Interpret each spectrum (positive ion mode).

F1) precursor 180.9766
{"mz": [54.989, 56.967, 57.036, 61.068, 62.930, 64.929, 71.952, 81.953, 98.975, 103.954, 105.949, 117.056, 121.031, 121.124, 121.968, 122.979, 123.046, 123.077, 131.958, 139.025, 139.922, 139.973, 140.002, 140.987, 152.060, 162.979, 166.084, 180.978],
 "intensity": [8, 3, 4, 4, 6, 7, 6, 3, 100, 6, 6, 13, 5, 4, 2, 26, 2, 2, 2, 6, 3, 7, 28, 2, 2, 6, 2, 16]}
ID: Likely inorganic or metal-containing ion. Estimated probability 0.80. Elutes at 10.7 min.

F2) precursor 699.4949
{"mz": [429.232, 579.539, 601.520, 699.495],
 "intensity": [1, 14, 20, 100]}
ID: C37H73NaO8P+; most likely C37H73O8P as [M+Na]+. No structure assigned. Estimated probability 0.80. Elutes at 11.0 min.
Peaks:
699.495 C37H73NaO8P+ (precursor)
601.520 C37H70NaO4+

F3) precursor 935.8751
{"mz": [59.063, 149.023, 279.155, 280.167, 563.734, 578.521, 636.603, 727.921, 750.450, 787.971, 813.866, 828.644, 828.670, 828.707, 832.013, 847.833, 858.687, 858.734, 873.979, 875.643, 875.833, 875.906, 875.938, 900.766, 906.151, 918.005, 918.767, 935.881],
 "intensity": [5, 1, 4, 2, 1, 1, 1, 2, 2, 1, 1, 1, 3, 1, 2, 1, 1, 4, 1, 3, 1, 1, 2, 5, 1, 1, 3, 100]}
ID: The ion is C58H115N2O6+. Another ion of the same compound would help confirm this. Elutes at 11.2 min.

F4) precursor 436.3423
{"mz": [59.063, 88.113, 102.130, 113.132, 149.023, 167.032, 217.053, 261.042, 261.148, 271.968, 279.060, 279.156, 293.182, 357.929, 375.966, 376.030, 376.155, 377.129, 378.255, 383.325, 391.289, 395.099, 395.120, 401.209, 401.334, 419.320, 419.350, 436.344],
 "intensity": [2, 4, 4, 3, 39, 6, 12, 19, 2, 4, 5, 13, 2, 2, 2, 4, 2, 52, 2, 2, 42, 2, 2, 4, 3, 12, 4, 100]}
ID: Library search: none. No confident formula. Small ions: 113.132 C8H17+, 88.113 C5H14N+. Elutes at 11.3 min.

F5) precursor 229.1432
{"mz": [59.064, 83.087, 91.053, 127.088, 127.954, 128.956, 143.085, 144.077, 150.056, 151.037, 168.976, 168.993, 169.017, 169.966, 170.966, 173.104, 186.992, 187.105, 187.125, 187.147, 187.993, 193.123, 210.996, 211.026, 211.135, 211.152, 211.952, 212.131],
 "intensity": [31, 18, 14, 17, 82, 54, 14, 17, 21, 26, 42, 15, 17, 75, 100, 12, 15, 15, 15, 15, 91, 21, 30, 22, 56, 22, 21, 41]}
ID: Ion formula probably C12H21O4+. This spectrum alone may not be enough to confirm it. Elutes at 12.0 min.

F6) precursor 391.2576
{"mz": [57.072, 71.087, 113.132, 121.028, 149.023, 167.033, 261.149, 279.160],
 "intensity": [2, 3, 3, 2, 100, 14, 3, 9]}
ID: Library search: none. Ranked ion formulas (unconfirmed): C22H35N2O4+, score 0.15. Elutes at 12.1 min.

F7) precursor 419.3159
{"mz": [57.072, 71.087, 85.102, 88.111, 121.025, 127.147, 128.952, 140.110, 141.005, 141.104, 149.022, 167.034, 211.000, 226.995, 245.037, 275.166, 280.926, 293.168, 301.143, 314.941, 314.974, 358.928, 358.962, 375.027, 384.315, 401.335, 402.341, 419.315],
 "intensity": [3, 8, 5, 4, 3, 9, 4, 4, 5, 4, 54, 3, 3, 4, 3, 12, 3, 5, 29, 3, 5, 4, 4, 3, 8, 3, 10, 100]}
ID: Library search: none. No confident formula. Small ions: 127.147 C9H19+, 88.111 C5H14N+, 85.102 C6H13+. Elutes at 12.3 min.

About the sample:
Source: Homo sapiens
Study design: Plasma from bariatric weight loss clinic patients with different glycemic status (normoglycemic, pre-diabetic, diabetic) and with or without neuropathy was profiled by untargeted metabolomics. The design allows comparing glycemic groups and neuropathy status.
This injection: material: lipid standards; method: reversed-phase LC-MS positive mode QTOF; run type: standard
Dataset: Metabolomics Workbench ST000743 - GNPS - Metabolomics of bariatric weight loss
